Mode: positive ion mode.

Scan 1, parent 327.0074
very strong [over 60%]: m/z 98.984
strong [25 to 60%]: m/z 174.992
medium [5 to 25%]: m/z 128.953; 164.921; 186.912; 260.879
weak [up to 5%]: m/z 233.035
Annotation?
Best ion formula, uncertain: C9H19Cl3O4P+. Class: Organic phosphoric acids and derivatives. Confidence 0.57. Retention 2.1 min.
Structure candidates for C9H18Cl3O4P [M+H]+, most likely first: Tris(1-chloro-2-propyl)phosphate, CC(CCl)OP(=O)(OC(C)CCl)OC(C)CCl, p=0.20; other, p=0.80

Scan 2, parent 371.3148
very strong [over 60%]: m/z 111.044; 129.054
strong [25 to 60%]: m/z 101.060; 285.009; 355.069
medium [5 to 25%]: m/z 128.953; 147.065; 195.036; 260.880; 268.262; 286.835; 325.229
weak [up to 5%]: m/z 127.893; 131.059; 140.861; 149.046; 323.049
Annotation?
Best ion formula, uncertain: C22H43O4+. This spectrum alone may not be enough to confirm it. Confidence 0.54. Retention 2.3 min.
Structure candidates for C22H42O4 [M+H]+, most likely first: Di(2-ethylhexyl) adipate, CCCCC(CC)COC(=O)CCCCC(=O)OCC(CC)CCCC, p=0.25; Dioctyl adipate, CCCCCCCCOC(=O)CCCCC(=O)OCCCCCCCC, p=0.05; other, p=0.70
Fragment ions: m/z 101.060 C5H9O2+; m/z 111.044 C6H7O2+; m/z 129.054 C6H9O3+; m/z 147.065 C6H11O4+

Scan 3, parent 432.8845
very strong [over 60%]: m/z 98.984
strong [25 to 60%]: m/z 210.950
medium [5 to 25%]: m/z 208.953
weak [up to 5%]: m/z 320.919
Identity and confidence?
Likely inorganic or metal-containing ion. Confidence 0.80. Retention 2.3 min.

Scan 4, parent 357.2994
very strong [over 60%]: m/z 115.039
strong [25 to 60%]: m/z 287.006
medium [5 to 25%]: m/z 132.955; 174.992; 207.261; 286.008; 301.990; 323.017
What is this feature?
Best ion formula, uncertain: C21H41O4+. Class: Fatty Acyls. A better scan would help confirm this. Confidence 0.72. Retention 2.5 min.
Fragment ions: m/z 115.039 C5H7O3+

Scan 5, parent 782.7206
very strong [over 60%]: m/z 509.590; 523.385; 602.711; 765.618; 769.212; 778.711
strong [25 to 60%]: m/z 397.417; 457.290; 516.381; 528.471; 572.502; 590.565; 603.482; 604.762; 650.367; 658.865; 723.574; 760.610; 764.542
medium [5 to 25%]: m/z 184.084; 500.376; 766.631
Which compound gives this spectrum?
Best ion formula, uncertain: C48H96NO6+. Retention 3.1 min.

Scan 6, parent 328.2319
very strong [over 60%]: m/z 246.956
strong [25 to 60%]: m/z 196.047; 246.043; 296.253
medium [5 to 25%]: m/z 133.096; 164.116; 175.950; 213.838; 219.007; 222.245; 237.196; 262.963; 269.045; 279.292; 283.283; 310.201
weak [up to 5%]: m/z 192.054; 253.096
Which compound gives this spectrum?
Best ion formula, uncertain: C14H34NO7+. A better scan would help confirm this. Much of the strong signal is not assigned to this ion. Retention 3.4 min.

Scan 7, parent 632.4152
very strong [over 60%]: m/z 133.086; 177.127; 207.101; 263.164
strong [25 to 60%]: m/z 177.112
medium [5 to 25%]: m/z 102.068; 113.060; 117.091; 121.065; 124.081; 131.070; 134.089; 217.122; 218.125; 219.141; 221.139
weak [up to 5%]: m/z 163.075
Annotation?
By mass alone: 133.086 C6H13O3+, 121.065 C8H9O+, 117.091 C6H13O2+, 113.060 C6H9O2+. Commonly read as 133.086 (polyethylene glycol unit), though other structures fit. Formula: undetermined. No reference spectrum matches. Retention 3.5 min.

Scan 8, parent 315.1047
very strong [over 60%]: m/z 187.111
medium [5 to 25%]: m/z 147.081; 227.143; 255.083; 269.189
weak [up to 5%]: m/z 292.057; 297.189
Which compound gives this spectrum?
Candidate ion formulas, none certain: C18H19O3S+, score 0.28. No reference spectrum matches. Retention 3.6 min.

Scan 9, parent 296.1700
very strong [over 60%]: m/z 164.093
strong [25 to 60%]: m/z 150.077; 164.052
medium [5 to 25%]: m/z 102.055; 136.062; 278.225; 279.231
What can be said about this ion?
By mass alone: 150.077 C6H8N5+, 136.062 C5H6N5+, 102.055 C4H8NO2+. Commonly read as 136.062 (protonated adenine), though other structures fit. Candidate ion formulas, none certain: C13H22N5O3+, score 0.17. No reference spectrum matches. Retention 3.8 min.

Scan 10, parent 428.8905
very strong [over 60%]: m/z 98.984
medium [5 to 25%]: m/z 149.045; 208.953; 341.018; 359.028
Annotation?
The ion is C9H16Cl6O4P+. Retention 3.8 min.

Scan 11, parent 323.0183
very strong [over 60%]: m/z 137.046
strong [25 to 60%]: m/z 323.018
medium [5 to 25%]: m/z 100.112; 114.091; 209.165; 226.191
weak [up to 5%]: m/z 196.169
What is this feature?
By mass alone: 137.046 C5H5N4O+, 114.091 C6H12NO+, 100.112 C6H14N+. Formula: undetermined. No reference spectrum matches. Retention 3.9 min.

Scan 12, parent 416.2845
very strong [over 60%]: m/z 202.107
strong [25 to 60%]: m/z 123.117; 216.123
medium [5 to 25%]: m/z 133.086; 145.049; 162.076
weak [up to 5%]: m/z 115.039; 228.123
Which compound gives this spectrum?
By mass alone: 133.086 C6H13O3+, 123.117 C9H15+. Formula: undetermined. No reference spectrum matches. Retention 4.0 min.

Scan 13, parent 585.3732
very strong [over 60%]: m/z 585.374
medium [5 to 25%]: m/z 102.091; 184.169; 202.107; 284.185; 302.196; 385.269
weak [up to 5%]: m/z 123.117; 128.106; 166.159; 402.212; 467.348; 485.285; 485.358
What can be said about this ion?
C30H53N2O9+; most likely C30H52N2O9 as [M+H]+. No structure assigned. Confidence 0.71. Retention 4.2 min.
Fragment ions: m/z 102.091 C5H12NO+; m/z 123.117 C9H15+; m/z 128.106 C7H14NO+; m/z 166.159 C11H20N+; m/z 184.169 C11H22NO+; m/z 202.107 C9H16NO4+; m/z 284.185 C15H26NO4+; m/z 302.196 C15H28NO5+; m/z 385.269 C20H37N2O5+; m/z 402.212 C19H32NO8+; m/z 467.348 C26H47N2O5+; m/z 485.285 C24H41N2O8+; m/z 485.358 C26H49N2O6+; m/z 585.374 C30H53N2O9+ (precursor)

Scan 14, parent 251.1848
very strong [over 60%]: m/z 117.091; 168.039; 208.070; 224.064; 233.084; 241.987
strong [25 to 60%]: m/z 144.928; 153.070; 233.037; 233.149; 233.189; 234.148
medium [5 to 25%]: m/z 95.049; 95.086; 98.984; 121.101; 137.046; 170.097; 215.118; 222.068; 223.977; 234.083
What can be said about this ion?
Best ion formula, uncertain: C12H27O5+. A better scan would help confirm this. Retention 4.4 min.

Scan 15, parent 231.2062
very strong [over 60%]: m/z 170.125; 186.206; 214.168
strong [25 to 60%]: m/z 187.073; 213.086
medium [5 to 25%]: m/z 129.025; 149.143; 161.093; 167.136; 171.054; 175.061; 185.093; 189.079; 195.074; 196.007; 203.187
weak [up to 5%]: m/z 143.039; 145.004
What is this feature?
Best ion formula, uncertain: C12H27N2O2+. A better scan would help confirm this. Much of the strong signal is not assigned to this ion. Retention 4.4 min.

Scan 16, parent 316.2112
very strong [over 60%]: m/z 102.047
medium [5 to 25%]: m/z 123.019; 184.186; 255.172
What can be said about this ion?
The ion is C16H30NO5+. A better scan would help confirm this. Confidence 0.94. Retention 4.5 min.
Fragment ions: m/z 102.047 C8H6+•

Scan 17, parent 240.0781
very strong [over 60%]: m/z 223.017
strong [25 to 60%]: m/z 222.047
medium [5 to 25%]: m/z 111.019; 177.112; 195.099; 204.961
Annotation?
The ion is C12H15ClNO2+. A better scan would help confirm this. Much of the strong signal is not assigned to this ion. Retention 4.6 min.

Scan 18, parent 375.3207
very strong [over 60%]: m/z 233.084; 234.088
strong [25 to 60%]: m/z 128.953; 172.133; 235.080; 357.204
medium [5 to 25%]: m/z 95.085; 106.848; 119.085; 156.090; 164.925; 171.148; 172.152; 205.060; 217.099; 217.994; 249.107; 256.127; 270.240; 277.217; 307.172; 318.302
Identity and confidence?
By mass alone: 172.133 C9H18NO2+, 119.085 C9H11+, 95.085 C7H11+. Formula: undetermined. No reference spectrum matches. Retention 4.6 min.

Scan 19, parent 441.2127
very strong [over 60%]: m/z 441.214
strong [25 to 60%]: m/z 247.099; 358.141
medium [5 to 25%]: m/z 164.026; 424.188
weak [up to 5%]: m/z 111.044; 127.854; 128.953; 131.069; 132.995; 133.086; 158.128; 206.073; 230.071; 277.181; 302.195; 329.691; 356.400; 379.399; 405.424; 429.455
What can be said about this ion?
Best ion formula, uncertain: C23H29N4O5+. A better scan would help confirm this. Confidence 0.67. Retention 4.8 min.
Fragment ions: m/z 111.044 C6H7O2+; m/z 158.128 C7H16N3O+; m/z 206.073 C15H10O+•; m/z 230.071 C15H8N3+; m/z 247.099 C17H13NO+•; m/z 358.141 C18H20N3O5+; m/z 424.188 C23H26N3O5+; m/z 441.214 C23H29N4O5+ (precursor)

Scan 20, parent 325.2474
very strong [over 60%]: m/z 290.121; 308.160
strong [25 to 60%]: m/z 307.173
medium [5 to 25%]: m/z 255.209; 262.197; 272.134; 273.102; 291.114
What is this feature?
Best ion formula, uncertain: C18H33N2O3+. Another ion of the same compound would help confirm this. Much of the strong signal is not assigned to this ion. Retention 4.9 min.

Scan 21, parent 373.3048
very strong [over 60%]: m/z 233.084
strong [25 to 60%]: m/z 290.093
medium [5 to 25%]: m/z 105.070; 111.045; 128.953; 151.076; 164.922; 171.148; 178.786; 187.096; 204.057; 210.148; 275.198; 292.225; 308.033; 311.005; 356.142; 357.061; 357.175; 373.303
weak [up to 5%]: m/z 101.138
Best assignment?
By mass alone: 151.076 C9H11O2+, 105.070 C8H9+. Formula: undetermined. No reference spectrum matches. Retention 4.9 min.

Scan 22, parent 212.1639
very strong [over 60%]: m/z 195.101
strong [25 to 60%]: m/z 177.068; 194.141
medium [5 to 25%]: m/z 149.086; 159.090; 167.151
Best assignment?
Best ion formula, uncertain: C12H22NO2+. Much of the strong signal is not assigned to this ion. Retention 5.0 min.

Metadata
Organism or sample type: Mus musculus
MS platform: LTQ Orbitrap Velos
Time: 1 days
Method: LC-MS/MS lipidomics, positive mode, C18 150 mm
Strain: C57BL/6J
Material: brain cortex
Extract: MPLEx chloroform/methanol, lipid phase
Treatment: West Nile virus E218A mutant
Title: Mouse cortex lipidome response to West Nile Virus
